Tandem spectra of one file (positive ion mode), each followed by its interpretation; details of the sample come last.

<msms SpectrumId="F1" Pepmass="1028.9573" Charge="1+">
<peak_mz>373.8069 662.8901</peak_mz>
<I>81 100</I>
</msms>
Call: Ion formula probably C66H126NO6+. This scan alone may not settle the call. RT 1293 s. CE 30.

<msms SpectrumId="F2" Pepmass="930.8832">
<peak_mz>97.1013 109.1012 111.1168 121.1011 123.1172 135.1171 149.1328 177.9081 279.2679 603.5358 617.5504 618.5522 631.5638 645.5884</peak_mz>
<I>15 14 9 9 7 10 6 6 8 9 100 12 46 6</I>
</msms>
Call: Ion formula probably C60H116NO5+. Estimated probability 0.58. The spectrum may be mixed. RT 1293 s. CE 30.

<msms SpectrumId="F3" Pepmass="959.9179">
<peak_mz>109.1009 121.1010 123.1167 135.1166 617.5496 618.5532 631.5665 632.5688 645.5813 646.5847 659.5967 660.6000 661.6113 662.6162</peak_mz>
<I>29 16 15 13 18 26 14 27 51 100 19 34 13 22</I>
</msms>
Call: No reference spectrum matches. No confident formula. Low-mass fragments fit 135.1166 C10H15+, 123.1167 C9H15+, 121.1010 C9H13+, 109.1009 C8H13+. The spectrum may be mixed. RT 1293 s. CE 30.

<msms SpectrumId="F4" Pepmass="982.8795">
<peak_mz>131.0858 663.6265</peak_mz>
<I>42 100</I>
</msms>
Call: C63H116NO6+; most likely C63H112O6 as [M+NH4]+. No structure assigned. This scan alone may not settle the call. Estimated probability 0.77. RT 1293 s. CE 30.

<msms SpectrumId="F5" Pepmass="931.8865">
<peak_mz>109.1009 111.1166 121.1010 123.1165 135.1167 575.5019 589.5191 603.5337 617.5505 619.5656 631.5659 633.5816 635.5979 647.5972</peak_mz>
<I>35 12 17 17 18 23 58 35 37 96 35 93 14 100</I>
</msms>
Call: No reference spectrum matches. No confident formula. Low-mass fragments fit 135.1167 C10H15+, 123.1165 C9H15+, 121.1010 C9H13+, 111.1166 C8H15+, 109.1009 C8H13+. The spectrum may be mixed. RT 1293 s. CE 30.

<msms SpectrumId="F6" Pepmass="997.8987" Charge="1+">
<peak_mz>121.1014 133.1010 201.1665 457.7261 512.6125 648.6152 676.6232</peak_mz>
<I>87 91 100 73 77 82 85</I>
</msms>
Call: Ion formula probably C64H118NO6+. The selected precursor is its M+1 isotope peak. RT 1293 s. CE 30.

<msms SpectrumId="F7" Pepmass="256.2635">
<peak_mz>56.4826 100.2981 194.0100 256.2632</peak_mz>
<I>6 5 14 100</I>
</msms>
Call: Ion formula probably C16H34NO+. Possibly formed in the source. RT 1293 s. CE 30.

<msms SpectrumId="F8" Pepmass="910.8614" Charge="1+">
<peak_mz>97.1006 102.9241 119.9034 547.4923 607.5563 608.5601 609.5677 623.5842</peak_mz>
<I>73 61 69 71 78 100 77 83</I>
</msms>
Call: Ion formula probably C60H112NO4+. Another ion of the same compound would help confirm this. Estimated probability 0.52. RT 1293 s. CE 30.

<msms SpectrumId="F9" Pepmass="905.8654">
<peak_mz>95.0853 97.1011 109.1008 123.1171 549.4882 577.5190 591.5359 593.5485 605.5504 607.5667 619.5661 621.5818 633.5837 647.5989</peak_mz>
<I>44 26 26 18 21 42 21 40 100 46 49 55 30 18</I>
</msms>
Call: Ion formula probably C57H113N2O5+. Another ion of the same compound would help confirm this. Estimated probability 0.55. RT 1294 s. CE 30.

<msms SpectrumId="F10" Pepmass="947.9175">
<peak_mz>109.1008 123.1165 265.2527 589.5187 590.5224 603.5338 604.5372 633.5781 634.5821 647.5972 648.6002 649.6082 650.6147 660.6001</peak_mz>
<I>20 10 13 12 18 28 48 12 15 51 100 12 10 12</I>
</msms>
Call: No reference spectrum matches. No confident formula. Low-mass fragments fit 123.1165 C9H15+, 109.1008 C8H13+. The spectrum may be mixed. RT 1294 s. CE 30.

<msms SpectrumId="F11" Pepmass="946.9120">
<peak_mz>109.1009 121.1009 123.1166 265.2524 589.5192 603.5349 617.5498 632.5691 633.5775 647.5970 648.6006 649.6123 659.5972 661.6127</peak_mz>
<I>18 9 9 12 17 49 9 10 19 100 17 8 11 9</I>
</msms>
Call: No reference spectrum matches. No confident formula. Low-mass fragments fit 123.1166 C9H15+, 121.1009 C9H13+, 109.1009 C8H13+. The spectrum may be mixed. RT 1294 s. CE 30.

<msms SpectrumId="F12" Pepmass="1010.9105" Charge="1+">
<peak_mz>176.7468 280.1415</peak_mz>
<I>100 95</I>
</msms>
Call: Ion formula probably C65H120NO6+. This scan alone may not settle the call. Some main peaks are unassigned, so the spectrum may be mixed. RT 1294 s. CE 30.

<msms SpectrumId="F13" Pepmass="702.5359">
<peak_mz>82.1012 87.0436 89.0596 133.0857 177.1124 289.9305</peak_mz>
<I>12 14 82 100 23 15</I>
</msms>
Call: Ion formula probably C35H76NO12+. Estimated probability 0.58. RT 1294 s. CE 30.
Chance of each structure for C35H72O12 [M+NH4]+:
- CCCCCCCCCCCCCOCCOCCOCCOCCOCCOCCOCCOCCOCCOCCOCCO, p=0.41
- something else, p=0.59

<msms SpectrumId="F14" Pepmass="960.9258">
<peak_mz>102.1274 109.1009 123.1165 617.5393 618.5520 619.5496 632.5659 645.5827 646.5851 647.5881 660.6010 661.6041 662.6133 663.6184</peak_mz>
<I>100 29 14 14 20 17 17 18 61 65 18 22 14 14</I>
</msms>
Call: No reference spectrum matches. No confident formula. Low-mass fragments fit 123.1165 C9H15+, 109.1009 C8H13+, 102.1274 C6H16N+. The spectrum may be mixed. RT 1294 s. CE 30.

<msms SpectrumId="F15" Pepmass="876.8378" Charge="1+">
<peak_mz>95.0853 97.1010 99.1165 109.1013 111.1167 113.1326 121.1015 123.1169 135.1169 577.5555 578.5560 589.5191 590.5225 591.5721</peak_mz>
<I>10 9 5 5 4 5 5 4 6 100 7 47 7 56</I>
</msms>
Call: Ion formula probably C56H110NO5+. RT 1294 s. CE 30.

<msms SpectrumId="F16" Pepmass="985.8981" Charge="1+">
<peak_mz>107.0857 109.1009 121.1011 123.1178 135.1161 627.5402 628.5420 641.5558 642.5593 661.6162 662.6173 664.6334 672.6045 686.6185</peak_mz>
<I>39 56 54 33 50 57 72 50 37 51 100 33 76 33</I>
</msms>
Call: Ion formula C63H118NO6+; adduct and structure open. Class: Glycerolipids. The selected precursor is its M+1 isotope peak. Estimated probability 0.98. RT 1294 s. CE 30.

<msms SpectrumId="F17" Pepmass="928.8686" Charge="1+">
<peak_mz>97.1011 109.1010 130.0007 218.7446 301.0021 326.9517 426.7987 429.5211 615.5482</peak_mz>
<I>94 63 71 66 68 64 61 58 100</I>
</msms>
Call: Ion formula probably C60H114NO5+. This scan alone may not settle the call. Some main peaks are unassigned, so the spectrum may be mixed. RT 1294 s. CE 30.

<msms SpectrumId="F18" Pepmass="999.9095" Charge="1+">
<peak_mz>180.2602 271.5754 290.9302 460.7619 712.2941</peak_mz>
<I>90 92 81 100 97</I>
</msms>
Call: Ion formula probably C63H119N2O6+. Another ion of the same compound would help confirm this. Some main peaks are unassigned, so the spectrum may be mixed. RT 1295 s. CE 30.

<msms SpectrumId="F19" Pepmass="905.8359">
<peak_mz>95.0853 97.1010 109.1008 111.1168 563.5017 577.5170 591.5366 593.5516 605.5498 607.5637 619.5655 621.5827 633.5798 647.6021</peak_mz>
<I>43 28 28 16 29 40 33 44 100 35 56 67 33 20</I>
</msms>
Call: Ion formula probably C57H110NO6+. The spectrum may be mixed. RT 1295 s. CE 30.

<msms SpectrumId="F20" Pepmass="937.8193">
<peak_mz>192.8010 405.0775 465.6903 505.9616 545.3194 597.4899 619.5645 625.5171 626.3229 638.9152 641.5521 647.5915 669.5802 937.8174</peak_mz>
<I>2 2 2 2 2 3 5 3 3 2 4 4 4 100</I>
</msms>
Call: Ion formula C59H110NaO6+; adduct and structure open. Another ion of the same compound would help confirm this. RT 1295 s. CE 30.

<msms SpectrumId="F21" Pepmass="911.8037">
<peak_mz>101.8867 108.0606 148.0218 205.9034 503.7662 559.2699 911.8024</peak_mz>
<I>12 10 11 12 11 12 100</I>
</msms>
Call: Ion formula C57H108NaO6+; adduct and structure open. Another ion of the same compound would help confirm this. RT 1295 s. CE 30.

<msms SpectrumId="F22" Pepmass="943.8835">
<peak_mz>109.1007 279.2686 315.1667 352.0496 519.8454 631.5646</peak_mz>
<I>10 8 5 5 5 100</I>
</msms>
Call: Ion formula probably C60H115N2O5+. Another ion of the same compound would help confirm this. Estimated probability 0.66. RT 1295 s. CE 30.

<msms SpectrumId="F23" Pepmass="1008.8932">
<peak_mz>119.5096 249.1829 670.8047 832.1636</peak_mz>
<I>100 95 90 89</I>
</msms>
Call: Ion formula probably C65H118NO6+. This scan alone may not settle the call. Some main peaks are unassigned, so the spectrum may be mixed. RT 1295 s. CE 30.

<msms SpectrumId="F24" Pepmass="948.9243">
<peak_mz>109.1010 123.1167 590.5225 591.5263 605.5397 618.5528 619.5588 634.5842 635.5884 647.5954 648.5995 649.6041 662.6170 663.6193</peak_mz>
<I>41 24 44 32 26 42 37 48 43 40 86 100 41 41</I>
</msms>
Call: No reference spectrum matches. No confident formula. Low-mass fragments fit 123.1167 C9H15+, 109.1010 C8H13+. The spectrum may be mixed. RT 1295 s. CE 30.

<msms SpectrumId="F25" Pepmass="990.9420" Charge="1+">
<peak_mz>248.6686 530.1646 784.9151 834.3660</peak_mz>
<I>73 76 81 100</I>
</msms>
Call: Ion formula probably C63H124NO6+. This scan alone may not settle the call. Some main peaks are unassigned, so the spectrum may be mixed. RT 1296 s. CE 30.

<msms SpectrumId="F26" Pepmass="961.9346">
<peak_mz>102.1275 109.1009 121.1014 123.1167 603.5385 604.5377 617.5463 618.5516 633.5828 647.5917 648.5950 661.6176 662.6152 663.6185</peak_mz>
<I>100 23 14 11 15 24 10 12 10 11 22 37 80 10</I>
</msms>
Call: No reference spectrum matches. No confident formula. Low-mass fragments fit 123.1167 C9H15+, 121.1014 C9H13+, 109.1009 C8H13+, 102.1275 C6H16N+. The spectrum may be mixed. RT 1296 s. CE 30.

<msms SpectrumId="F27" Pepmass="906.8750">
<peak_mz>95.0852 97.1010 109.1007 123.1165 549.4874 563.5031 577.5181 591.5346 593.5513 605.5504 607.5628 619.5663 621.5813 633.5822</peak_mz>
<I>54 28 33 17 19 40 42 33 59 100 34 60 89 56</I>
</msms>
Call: Ion formula probably C58H114NO5+. The spectrum may be mixed. RT 1296 s. CE 30.

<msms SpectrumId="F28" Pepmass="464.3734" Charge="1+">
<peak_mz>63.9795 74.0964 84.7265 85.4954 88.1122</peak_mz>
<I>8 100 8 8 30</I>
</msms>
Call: Ion formula C28H50NO4+; adduct and structure open. Estimated probability 0.93. RT 1296 s. CE 30.

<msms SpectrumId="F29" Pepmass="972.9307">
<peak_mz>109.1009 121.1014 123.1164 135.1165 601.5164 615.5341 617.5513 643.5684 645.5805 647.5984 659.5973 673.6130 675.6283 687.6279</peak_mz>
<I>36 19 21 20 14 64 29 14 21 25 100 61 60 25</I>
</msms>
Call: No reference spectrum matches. No confident formula. Low-mass fragments fit 135.1165 C10H15+, 123.1164 C9H15+, 121.1014 C9H13+, 109.1009 C8H13+. The spectrum may be mixed. RT 1296 s. CE 30.

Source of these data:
Organism: Caenorhabditis elegans
Instrument: Thermo Orbitrap ID-X Tribrid
Method: positive mode lipidomics, C18
Genotype: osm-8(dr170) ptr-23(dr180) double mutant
Material: whole worms (day 1 adults)
Medium: NGM plates with OP50, 51 mM NaCl
Time: day 1 adult
This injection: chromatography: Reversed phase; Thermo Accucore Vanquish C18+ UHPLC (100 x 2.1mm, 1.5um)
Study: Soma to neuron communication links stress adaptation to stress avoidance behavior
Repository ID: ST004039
